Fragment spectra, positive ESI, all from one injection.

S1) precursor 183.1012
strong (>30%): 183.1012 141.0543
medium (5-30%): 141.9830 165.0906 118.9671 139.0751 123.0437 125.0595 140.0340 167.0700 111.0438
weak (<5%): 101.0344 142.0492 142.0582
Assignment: Ion C10H15O3+, likely [M+H]+ of C10H14O3; structure open. (p = 0.89). RT = 10.0 min.
Peaks: 111.0438 C6H7O2+ (C4H8O lost); 123.0437 C7H7O2+ (C3H8O lost); 125.0595 C7H9O2+ (C3H6O lost); 139.0751 C8H11O2+ (C2H4O lost); 141.0543 C7H9O3+ (C3H6 lost); 165.0906 C10H13O2+ (H2O lost); 167.0700 C9H11O3+ (CH4 lost); 183.1012 precursor

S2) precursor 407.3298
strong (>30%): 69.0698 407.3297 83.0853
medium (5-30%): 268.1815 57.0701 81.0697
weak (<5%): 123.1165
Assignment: Tentative composition C29H43O+. (p = 0.61). RT = 10.1 min.
Ranked candidates: CC(=CC(C)C1CCC2=C3C=CC4=CC(=O)CCC4(C)C3CCC21C)C(C)C(C)C as [M+H]+: 0.40; stigmasta-4,6,8(14),22-tetraen-3-one, CCC(C=CC(C)C1CCC2=C3C=CC4=CC(=O)CCC4(C)C3CCC21C)C(C)C as [M+H]+: 0.05; COC1C=C2C(=CCC3(C)C2CCC3C(C)C=CC(C)C(C)C)C2(C)CCC(O)CC12O as [M+H-2H2O]+: 0.04; something else: 0.51
Peaks: 57.0701 C4H9+; 69.0698 C5H9+; 81.0697 C6H9+; 83.0853 C6H11+; 123.1165 C9H15+; 407.3297 precursor

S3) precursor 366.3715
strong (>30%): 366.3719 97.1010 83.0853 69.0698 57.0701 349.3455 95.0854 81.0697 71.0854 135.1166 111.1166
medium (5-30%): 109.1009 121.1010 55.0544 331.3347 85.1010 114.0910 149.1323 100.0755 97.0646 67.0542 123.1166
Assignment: Ion C24H48NO+, likely [M+H]+ of C24H47NO; structure open. Likely class: Fatty Acyls. (p = 0.95). RT = 9.8 min.
Peaks: 55.0544 C4H7+; 57.0701 C4H9+; 67.0542 C5H7+; 69.0698 C5H9+; 71.0854 C5H11+; 81.0697 C6H9+; 83.0853 C6H11+; 85.1010 C6H13+; 95.0854 C7H11+; 97.0646 C6H9O+; 97.1010 C7H13+; 100.0755 C5H10NO+; 109.1009 C8H13+; 111.1166 C8H15+; 114.0910 C6H12NO+; 123.1166 C9H15+; 135.1166 C10H15+; 149.1323 C11H17+; 331.3347 C24H43+ (H2O + NH3 lost); 349.3455 C24H45O+ (NH3 lost); 366.3719 precursor

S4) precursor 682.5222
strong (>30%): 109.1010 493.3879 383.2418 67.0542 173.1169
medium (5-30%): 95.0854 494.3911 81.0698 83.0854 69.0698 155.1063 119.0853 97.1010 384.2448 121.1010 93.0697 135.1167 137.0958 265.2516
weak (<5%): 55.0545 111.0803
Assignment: Tentative composition C39H72NO8+. RT = 9.9 min.
Peaks: 55.0545 C4H7+; 67.0542 C5H7+; 69.0698 C5H9+; 81.0698 C6H9+; 83.0854 C6H11+; 93.0697 C7H9+; 95.0854 C7H11+; 97.1010 C7H13+; 109.1010 C8H13+; 111.0803 C7H11O+; 119.0853 C9H11+; 135.1167 C10H15+; 137.0958 C9H13O+; 155.1063 C9H15O2+; 173.1169 C9H17O3+; 265.2516 C18H33O+; 383.2418 C21H35O6+; 493.3879 C30H53O5+

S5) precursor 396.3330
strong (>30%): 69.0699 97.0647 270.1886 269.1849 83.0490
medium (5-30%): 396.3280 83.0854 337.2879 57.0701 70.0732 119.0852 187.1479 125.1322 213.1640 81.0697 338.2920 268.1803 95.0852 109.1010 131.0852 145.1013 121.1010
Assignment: Low-mass fragments fit 145.1013 C11H13+, 131.0852 C10H11+, 125.1322 C9H17+, 119.0852 C9H11+, 109.1010 C8H13+, 97.0647 C6H9O+, 95.0852 C7H11+, 83.0854 C6H11+, 83.0490 C5H7O+, 81.0697 C6H9+, 69.0699 C5H9+, 57.0701 C4H9+. RT = 10.0 min

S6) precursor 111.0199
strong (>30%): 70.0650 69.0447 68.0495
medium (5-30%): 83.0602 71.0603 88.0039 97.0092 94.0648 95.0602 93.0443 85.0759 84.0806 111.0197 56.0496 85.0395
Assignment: Not annotated. RT = 9.9 min

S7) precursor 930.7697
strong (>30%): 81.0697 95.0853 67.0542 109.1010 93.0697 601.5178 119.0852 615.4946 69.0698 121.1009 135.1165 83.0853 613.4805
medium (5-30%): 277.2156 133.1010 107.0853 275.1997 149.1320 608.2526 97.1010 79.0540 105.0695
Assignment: Ion C57H104NO8+, likely [M+NH4]+ of C57H100O8; structure open. (p = 0.87). RT = 10.0 min.
Peaks: 67.0542 C5H7+; 69.0698 C5H9+; 79.0540 C6H7+; 81.0697 C6H9+; 83.0853 C6H11+; 93.0697 C7H9+; 95.0853 C7H11+; 97.1010 C7H13+; 105.0695 C8H9+; 107.0853 C8H11+; 109.1010 C8H13+; 119.0852 C9H11+; 133.1010 C10H13+; 135.1165 C10H15+; 149.1320 C11H17+; 275.1997 C18H27O2+; 277.2156 C18H29O2+; 601.5178 C39H69O4+; 613.4805 C39H65O5+; 615.4946 C39H67O5+

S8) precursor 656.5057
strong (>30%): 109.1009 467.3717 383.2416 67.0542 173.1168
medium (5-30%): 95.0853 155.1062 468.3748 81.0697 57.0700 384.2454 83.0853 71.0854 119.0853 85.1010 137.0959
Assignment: Ion C37H70NO8+, likely [M+NH4]+ of C37H66O8; structure open. Likely class: Glycerolipids. (p = 0.93). RT = 9.8 min.
Peaks: 57.0700 C4H9+; 67.0542 C5H7+; 71.0854 C5H11+; 81.0697 C6H9+; 83.0853 C6H11+; 85.1010 C6H13+; 95.0853 C7H11+; 109.1009 C8H13+; 119.0853 C9H11+; 137.0959 C9H13O+; 155.1062 C9H15O2+; 173.1168 C9H17O3+; 383.2416 C21H35O6+; 467.3717 C28H51O5+

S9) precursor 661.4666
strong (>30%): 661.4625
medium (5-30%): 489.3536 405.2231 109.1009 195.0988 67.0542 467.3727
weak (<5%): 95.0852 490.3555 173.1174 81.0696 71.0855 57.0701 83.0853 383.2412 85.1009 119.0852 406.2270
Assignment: Tentative composition C37H66NaO8+. RT = 9.9 min.
Peaks: 57.0701 C4H9+; 67.0542 C5H7+; 71.0855 C5H11+; 81.0696 C6H9+; 83.0853 C6H11+; 85.1009 C6H13+; 95.0852 C7H11+; 109.1009 C8H13+; 119.0852 C9H11+; 173.1174 C9H17O3+; 195.0988 C9H16NaO3+; 383.2412 C21H35O6+; 405.2231 C21H34NaO6+; 467.3727 C28H51O5+; 489.3536 C28H50NaO5+; 661.4625 precursor

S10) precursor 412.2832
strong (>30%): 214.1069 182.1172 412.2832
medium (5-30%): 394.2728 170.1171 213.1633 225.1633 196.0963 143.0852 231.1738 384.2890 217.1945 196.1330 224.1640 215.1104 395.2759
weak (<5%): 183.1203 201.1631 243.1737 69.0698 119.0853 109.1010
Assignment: Ion formula C26H38NO3+; adduct and structure open. Likely class: Prenol lipids. (p = 0.99). RT = 9.8 min.
Peaks: 69.0698 C5H9+; 109.1010 C8H13+; 119.0853 C9H11+; 143.0852 C11H11+; 170.1171 C9H16NO2+; 182.1172 C10H16NO2+; 196.0963 C10H14NO3+; 196.1330 C11H18NO2+; 201.1631 C15H21+; 213.1633 C16H21+; 217.1945 C16H25+; 224.1640 C13H22NO2+; 225.1633 C17H21+; 231.1738 C16H23O+; 243.1737 C17H23O+; 384.2890 C25H38NO2+ (CO lost); 394.2728 C26H36NO2+ (H2O lost); 412.2832 precursor

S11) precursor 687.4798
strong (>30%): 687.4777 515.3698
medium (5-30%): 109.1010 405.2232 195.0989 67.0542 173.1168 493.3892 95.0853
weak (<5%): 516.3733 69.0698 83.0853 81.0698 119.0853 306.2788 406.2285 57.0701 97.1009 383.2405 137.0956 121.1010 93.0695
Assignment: Tentative composition C39H68NaO8+. RT = 9.9 min.
Peaks: 57.0701 C4H9+; 67.0542 C5H7+; 69.0698 C5H9+; 81.0698 C6H9+; 83.0853 C6H11+; 93.0695 C7H9+; 95.0853 C7H11+; 97.1009 C7H13+; 109.1010 C8H13+; 119.0853 C9H11+; 137.0956 C9H13O+; 173.1168 C9H17O3+; 195.0989 C9H16NaO3+; 383.2405 C19H36NaO6+; 405.2232 C21H34NaO6+; 493.3892 C30H53O5+; 515.3698 C30H52NaO5+; 687.4777 precursor

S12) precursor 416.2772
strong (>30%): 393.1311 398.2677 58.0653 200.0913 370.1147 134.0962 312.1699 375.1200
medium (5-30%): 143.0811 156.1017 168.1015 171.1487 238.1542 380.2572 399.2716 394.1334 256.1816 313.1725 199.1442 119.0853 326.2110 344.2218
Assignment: Ion C25H38NO4+, likely [M+H]+ of C25H37NO4; structure open. (p = 0.97). RT = 9.9 min.
Ranked candidates for C25H37NO4 [M+H]+: CC1CC(C)C2C(C=CC(C3(C)OC3C)C2C(=O)C2=C(O)C(C(C)C)N(C)C2=O)C1: 0.26; something else: 0.74
Peaks: 58.0653 C3H8N+; 119.0853 C9H11+; 134.0962 C9H12N+; 156.1017 C8H14NO2+; 168.1015 C9H14NO2+; 200.0913 C9H14NO4+; 256.1816 C18H24O+•; 326.2110 C21H28NO2+ (C4H10O2 lost); 344.2218 C21H30NO3+ (C4H8O lost); 380.2572 C25H34NO2+ (2 H2O lost); 398.2677 C25H36NO3+ (H2O lost)

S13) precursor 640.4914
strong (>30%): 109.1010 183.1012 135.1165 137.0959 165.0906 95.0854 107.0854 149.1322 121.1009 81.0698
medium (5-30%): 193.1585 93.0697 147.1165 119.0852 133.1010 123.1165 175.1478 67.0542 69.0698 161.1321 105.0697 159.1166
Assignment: Tentative formulas, best first: C40H66NO5+ 0.84. Top candidate: [M+NH4]+ of C40H62O5. Assuming C40H66NO5+: main product ions: 193.1585 C13H21O+, 183.1012 C10H15O3+, 175.1478 C13H19+, 165.0906 C10H13O2+, 161.1321 C12H17+, 159.1166 C12H15+, 149.1322 C11H17+, 147.1165 C11H15+, 137.0959 C9H13O+, 135.1165 C10H15+, 133.1010 C10H13+, 123.1165 C9H15+, 119.0852 C9H11+, 109.1010 C8H13+, 107.0854 C8H11+, 105.0697 C8H9+, 95.0854 C7H11+, 93.0697 C7H9+, 81.0698 C6H9+, 69.0698 C5H9+, 67.0542 C5H7+. RT = 9.9 min

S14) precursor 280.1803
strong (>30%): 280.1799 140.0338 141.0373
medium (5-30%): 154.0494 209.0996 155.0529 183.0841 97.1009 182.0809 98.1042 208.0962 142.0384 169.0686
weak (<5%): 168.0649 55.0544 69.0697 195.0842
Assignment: Low-mass fragments fit 97.1009 C7H13+, 69.0697 C5H9+, 55.0544 C4H7+. RT = 10.0 min

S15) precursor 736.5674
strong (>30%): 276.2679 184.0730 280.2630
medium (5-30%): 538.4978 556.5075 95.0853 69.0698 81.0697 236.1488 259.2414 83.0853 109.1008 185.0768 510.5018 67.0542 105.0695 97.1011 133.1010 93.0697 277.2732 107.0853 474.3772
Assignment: Low-mass fragments fit 133.1010 C10H13+, 109.1008 C8H13+, 107.0853 C8H11+, 105.0695 C8H9+, 97.1011 C7H13+, 95.0853 C7H11+, 93.0697 C7H9+, 83.0853 C6H11+, 81.0697 C6H9+, 69.0698 C5H9+, 67.0542 C5H7+. RT = 10.0 min

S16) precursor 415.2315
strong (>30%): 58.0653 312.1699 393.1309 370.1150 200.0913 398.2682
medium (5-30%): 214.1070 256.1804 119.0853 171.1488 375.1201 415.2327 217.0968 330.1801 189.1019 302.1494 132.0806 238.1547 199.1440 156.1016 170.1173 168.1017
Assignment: Tentatively Tentoxin, CC(C)CC1NC(=O)C(C)N(C)C(=O)CNC(=O)C(=Cc2ccccc2)N(C)C1=O or a related isomer (C22H30N4O4, [M+H]+). (p = 0.69). RT = 9.8 min.
Ranked candidates for C22H30N4O4 [M+H]+: Tentoxin, CC(C)CC1NC(=O)C(C)N(C)C(=O)CNC(=O)C(=Cc2ccccc2)N(C)C1=O: 0.69; CC(C)CC1NC(=O)C(=Cc2ccccc2)N(C)C(=O)CNC(=O)C(C)N(C)C1=O: 0.03; something else: 0.28
Peaks: 58.0653 C3H8N+; 119.0853 C9H11+; 132.0806 C9H10N+; 156.1016 C8H14NO2+; 168.1017 C9H14NO2+; 170.1173 C9H16NO2+; 171.1488 C9H19N2O+; 189.1019 C11H13N2O+; 199.1440 C10H19N2O2+; 200.0913 C9H14NO4+; 214.1070 C10H16NO4+; 217.0968 C12H13N2O2+; 238.1547 C12H20N3O2+; 256.1804 C16H22N3+; 302.1494 C16H20N3O3+; 312.1699 C18H22N3O2+; 330.1801 C18H24N3O3+ (C4H7NO lost); 415.2327 precursor

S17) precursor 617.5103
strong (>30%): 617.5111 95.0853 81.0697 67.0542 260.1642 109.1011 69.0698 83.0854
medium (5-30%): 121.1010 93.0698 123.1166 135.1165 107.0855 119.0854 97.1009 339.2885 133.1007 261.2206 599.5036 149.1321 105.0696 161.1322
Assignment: Tentative composition C39H69O5+. RT = 9.8 min.
Peaks: 67.0542 C5H7+; 69.0698 C5H9+; 81.0697 C6H9+; 83.0854 C6H11+; 93.0698 C7H9+; 95.0853 C7H11+; 97.1009 C7H13+; 105.0696 C8H9+; 107.0855 C8H11+; 109.1011 C8H13+; 119.0854 C9H11+; 123.1166 C9H15+; 133.1007 C10H13+; 135.1165 C10H15+; 149.1321 C11H17+; 161.1322 C12H17+; 261.2206 C18H29O+; 339.2885 C21H39O3+; 599.5036 C39H67O4+ (H2O lost); 617.5111 precursor

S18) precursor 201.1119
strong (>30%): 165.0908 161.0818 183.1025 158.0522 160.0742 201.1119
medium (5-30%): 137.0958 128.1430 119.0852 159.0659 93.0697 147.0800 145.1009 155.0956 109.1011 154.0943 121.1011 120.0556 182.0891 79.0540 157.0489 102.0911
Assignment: Ion C10H17O4+, likely [M+H]+ of C10H16O4; structure open. RT = 10.1 min

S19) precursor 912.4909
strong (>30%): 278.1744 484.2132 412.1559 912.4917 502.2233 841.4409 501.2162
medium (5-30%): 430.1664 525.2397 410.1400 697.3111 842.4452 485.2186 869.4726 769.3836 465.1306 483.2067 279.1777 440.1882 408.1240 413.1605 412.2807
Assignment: Tentative composition C46H74NO17+. This ion alone may not settle the call. (p = 0.59). RT = 9.9 min.
Peaks: 278.1744 C16H24NO3+; 410.1400 C16H26O12+•; 465.1306 C29H21O6+; 483.2067 C20H35O13+; 501.2162 C20H37O14+; 697.3111 C30H51NO17+•; 769.3836 C38H59NO15+•; 841.4409 C42H67NO16+•; 869.4726 C44H71NO16+•; 912.4917 precursor

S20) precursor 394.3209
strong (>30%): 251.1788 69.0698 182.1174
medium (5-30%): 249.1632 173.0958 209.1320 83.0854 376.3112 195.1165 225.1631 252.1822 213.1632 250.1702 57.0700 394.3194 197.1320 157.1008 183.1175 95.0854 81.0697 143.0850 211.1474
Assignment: Losses from the precursor: H2O to 376.3112. Low-mass fragments fit 157.1008 C12H13+, 143.0850 C11H11+, 95.0854 C7H11+, 83.0854 C6H11+, 81.0697 C6H9+, 69.0698 C5H9+, 57.0700 C4H9+. RT = 9.8 min

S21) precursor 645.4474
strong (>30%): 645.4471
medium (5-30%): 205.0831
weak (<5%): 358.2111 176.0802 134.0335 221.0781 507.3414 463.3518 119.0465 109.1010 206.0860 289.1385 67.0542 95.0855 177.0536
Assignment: Tentative composition C37H66KO6+. This ion alone may not settle the call. RT = 9.9 min

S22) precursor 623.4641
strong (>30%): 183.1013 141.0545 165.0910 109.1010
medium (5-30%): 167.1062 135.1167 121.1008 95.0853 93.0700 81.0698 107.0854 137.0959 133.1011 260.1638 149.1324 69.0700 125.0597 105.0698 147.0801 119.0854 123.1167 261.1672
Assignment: Low-mass fragments fit 165.0910 C10H13O2+, 149.1324 C11H17+, 141.0545 C7H9O3+, 137.0959 C9H13O+, 135.1167 C10H15+, 133.1011 C10H13+, 125.0597 C7H9O2+, 123.1167 C9H15+, 119.0854 C9H11+, 109.1010 C8H13+, 107.0854 C8H11+, 105.0698 C8H9+, 95.0853 C7H11+, 93.0700 C7H9+, 81.0698 C6H9+, 69.0700 C5H9+. Tentative formulas, best first: C40H63O5+ 0.32. RT = 10.1 min

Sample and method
Organism or sample type: Alternaria
Instrument: Q Exactive
This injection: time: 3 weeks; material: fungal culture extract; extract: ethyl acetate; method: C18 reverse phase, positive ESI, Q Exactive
Dataset: Chemical and Genetic Fungal Diversity
